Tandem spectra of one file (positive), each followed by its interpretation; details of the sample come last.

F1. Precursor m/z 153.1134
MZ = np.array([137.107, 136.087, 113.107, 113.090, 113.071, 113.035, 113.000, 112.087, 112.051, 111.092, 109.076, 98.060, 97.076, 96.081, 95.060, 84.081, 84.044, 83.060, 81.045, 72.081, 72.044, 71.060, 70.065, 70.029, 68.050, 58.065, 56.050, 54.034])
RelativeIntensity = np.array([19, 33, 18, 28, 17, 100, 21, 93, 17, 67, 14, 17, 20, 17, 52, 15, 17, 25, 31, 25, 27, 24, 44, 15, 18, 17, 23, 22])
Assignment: Ion formula C7H13N4+; adduct and structure open. Eluted at 270 s.
Annotated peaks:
  54.034 = C3H4N+ loss of C4H9N3
  56.050 = C3H6N+ loss of C4H7N3
  58.065 = C3H8N+ loss of C4H5N3
  68.050 = C4H6N+ loss of C3H7N3
  70.065 = C4H8N+ loss of C3H5N3
  71.060 = C3H7N2+ loss of C4H6N2
  72.081 = C4H10N+ loss of C3H3N3
  81.045 = C4H5N2+ loss of C3H8N2
  83.060 = C4H7N2+ loss of C3H6N2
  84.081 = C5H10N+ loss of C2H3N3
  95.060 = C5H7N2+ loss of C2H6N2
  96.081 = C6H10N+ loss of CH3N3
  97.076 = C5H9N2+ loss of C2H4N2
  109.076 = C6H9N2+ loss of CH4N2
  111.092 = C6H11N2+ loss of CH2N2
  112.087 = C5H10N3+ loss of C2H3N
  113.107 = C6H13N2+ loss of CN2
  136.087 = C7H10N3+ loss of NH3

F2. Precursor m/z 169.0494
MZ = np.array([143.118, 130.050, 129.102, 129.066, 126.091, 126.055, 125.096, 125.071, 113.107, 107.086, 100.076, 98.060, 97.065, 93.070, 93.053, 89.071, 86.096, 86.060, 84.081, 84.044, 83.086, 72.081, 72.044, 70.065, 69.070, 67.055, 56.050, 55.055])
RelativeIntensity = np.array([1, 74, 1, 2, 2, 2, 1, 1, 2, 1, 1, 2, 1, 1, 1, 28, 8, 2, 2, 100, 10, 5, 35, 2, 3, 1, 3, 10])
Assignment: Ion formula C8H9O4+; adduct and structure open. This ion alone may not settle the call. Much of the strong signal is not assigned to this ion. Eluted at 339 s.

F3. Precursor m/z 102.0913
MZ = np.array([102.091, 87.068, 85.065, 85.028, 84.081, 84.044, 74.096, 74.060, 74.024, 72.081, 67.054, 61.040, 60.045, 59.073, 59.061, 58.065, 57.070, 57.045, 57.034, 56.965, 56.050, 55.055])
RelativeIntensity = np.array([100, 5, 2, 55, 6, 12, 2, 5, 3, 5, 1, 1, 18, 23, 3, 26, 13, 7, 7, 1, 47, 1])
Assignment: Ion formula C5H12NO+; adduct and structure open. Eluted at 341 s.
Annotated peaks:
  56.050 = C3H6N+ loss of C2H6O
  57.034 = C3H5O+ loss of C2H7N
  57.070 = C4H9+ loss of CH3NO
  58.065 = C3H8N+ loss of C2H4O
  60.045 = C2H6NO+ loss of C3H6
  72.081 = C4H10N+ loss of CH2O
  74.060 = C3H8NO+ loss of C2H4
  74.096 = C4H12N+ loss of CO
  84.081 = C5H10N+ loss of H2O
  85.065 = C5H9O+ loss of NH3
  102.091 = C5H12NO+ (precursor)

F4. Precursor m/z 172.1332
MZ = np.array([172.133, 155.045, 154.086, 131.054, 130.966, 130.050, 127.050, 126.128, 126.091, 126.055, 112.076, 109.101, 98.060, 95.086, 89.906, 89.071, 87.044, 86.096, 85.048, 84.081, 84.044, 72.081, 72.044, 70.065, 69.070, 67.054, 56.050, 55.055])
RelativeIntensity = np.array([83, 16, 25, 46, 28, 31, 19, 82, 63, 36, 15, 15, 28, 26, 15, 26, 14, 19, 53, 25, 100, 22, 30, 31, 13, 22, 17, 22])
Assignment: C9H18NO2+; most likely C9H17NO2 as [M+H]+. No structure assigned. Eluted at 347 s.
Annotated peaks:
  55.055 = C4H7+ loss of C5H11NO2
  56.050 = C3H6N+ loss of C6H12O2
  67.054 = C5H7+ loss of C4H11NO2
  69.070 = C5H9+ loss of C4H9NO2
  70.065 = C4H8N+ loss of C5H10O2
  72.044 = C3H6NO+ loss of C6H12O
  72.081 = C4H10N+ loss of C5H8O2
  84.044 = C4H6NO+ loss of C5H12O
  84.081 = C5H10N+ loss of C4H8O2
  86.096 = C5H12N+ loss of C4H6O2
  87.044 = C4H7O2+ loss of C5H11N
  95.086 = C7H11+ loss of C2H7NO2
  98.060 = C5H8NO+ loss of C4H10O
  109.101 = C8H13+ loss of CH5NO2
  112.076 = C6H10NO+ loss of C3H8O
  126.091 = C7H12NO+ loss of C2H6O
  126.128 = C8H16N+ loss of CH2O2
  172.133 = C9H18NO2+ (precursor)

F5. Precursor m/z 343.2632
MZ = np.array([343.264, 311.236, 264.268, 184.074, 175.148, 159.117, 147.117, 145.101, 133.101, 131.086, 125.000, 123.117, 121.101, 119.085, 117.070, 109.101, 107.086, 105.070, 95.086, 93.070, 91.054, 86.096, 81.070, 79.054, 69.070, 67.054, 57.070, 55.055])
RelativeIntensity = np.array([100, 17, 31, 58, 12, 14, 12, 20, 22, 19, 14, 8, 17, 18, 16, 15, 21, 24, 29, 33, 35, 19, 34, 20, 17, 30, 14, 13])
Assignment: Neutral losses: CH4O to 311.236. Fragments with one fitting formula: 159.117 C12H15+, 147.117 C11H15+, 145.101 C11H13+, 133.101 C10H13+, 131.086 C10H11+, 123.117 C9H15+, 121.101 C9H13+, 119.085 C9H11+, 117.070 C9H9+, 109.101 C8H13+, 107.086 C8H11+, 105.070 C8H9+, 95.086 C7H11+, 93.070 C7H9+, 91.054 C7H7+, 86.096 C5H12N+, 81.070 C6H9+, 79.054 C6H7+, 69.070 C5H9+, 67.054 C5H7+, 57.070 C4H9+, 55.055 C4H7+. Possible markers: 91.054 (benzyl or tropylium). Formula: undetermined. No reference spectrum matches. Eluted at 353 s.

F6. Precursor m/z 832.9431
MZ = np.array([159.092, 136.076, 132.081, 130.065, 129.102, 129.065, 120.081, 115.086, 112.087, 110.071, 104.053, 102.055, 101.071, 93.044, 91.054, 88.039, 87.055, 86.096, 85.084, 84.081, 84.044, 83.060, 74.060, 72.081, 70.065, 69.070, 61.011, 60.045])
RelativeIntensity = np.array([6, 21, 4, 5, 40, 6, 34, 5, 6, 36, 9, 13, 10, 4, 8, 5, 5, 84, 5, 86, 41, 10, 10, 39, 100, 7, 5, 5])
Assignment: Fragments with one fitting formula: 159.092 C10H11N2+, 136.076 C8H10NO+, 129.102 C6H13N2O+, 129.065 C5H9N2O2+, 120.081 C8H10N+, 112.087 C5H10N3+, 110.071 C5H8N3+, 102.055 C4H8NO2+, 101.071 C4H9N2O+, 91.054 C7H7+, 88.039 C3H6NO2+, 86.096 C5H12N+, 84.081 C5H10N+, 84.044 C4H6NO+, 83.060 C4H7N2+, 74.060 C3H8NO+, 72.081 C4H10N+, 70.065 C4H8N+, 69.070 C5H9+. Possible markers: 136.076 (tyrosine immonium), 120.081 (phenylalanine immonium), 110.071 (histidine immonium). Formula: undetermined. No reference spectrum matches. Eluted at 359 s.

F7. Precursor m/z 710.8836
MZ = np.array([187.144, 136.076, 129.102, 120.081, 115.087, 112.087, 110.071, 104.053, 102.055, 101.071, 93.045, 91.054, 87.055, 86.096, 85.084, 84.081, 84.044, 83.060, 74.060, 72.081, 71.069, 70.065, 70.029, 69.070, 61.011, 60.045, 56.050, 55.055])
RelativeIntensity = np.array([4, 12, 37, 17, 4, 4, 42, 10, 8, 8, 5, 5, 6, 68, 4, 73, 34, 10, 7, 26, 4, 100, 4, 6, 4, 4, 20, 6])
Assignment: Fragments with one fitting formula: 136.076 C8H10NO+, 129.102 C6H13N2O+, 120.081 C8H10N+, 110.071 C5H8N3+, 102.055 C4H8NO2+, 101.071 C4H9N2O+, 87.055 C3H7N2O+, 86.096 C5H12N+, 84.081 C5H10N+, 84.044 C4H6NO+, 83.060 C4H7N2+, 74.060 C3H8NO+, 72.081 C4H10N+, 70.065 C4H8N+, 69.070 C5H9+, 56.050 C3H6N+, 55.055 C4H7+. Possible markers: 120.081 (phenylalanine immonium), 110.071 (histidine immonium), 86.096 (leucine or isoleucine immonium). Formula: undetermined. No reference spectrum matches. Eluted at 360 s.

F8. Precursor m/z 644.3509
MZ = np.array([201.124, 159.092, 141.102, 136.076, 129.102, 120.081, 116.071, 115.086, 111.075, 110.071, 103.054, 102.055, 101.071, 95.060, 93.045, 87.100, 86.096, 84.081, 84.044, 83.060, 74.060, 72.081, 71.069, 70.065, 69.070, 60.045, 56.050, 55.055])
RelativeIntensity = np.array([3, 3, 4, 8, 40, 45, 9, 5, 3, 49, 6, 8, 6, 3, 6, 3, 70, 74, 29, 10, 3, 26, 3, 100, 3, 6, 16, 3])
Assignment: Fragments with one fitting formula: 136.076 C8H10NO+, 129.102 C6H13N2O+, 120.081 C8H10N+, 116.071 C5H10NO2+, 115.086 C5H11N2O+, 110.071 C5H8N3+, 103.054 C8H7+, 102.055 C4H8NO2+, 101.071 C4H9N2O+, 93.045 C5H5N2+, 86.096 C5H12N+, 84.081 C5H10N+, 84.044 C4H6NO+, 83.060 C4H7N2+, 72.081 C4H10N+, 70.065 C4H8N+, 60.045 C2H6NO+, 56.050 C3H6N+. Possible markers: 120.081 (phenylalanine immonium), 110.071 (histidine immonium), 86.096 (leucine or isoleucine immonium). Ranked ion formulas (unconfirmed): C29H50N5O11+ (score 0.21, explains 100%). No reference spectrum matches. Eluted at 361 s.

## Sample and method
Organism: Mus musculus
MS platform: Q Exactive
Study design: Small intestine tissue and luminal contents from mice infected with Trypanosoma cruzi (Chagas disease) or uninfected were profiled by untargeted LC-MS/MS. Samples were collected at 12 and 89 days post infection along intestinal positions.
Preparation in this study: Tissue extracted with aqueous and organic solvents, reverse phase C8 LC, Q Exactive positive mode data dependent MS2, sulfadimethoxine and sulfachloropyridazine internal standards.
Treatment: uninfected control
Method: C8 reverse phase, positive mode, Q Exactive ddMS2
Material: small intestine tissue
Health: healthy
Time: 89 days post infection
Distance from anus: 35 cm
Setting: jejunum
Dataset: Mice GIMap Small-Intestine Positive
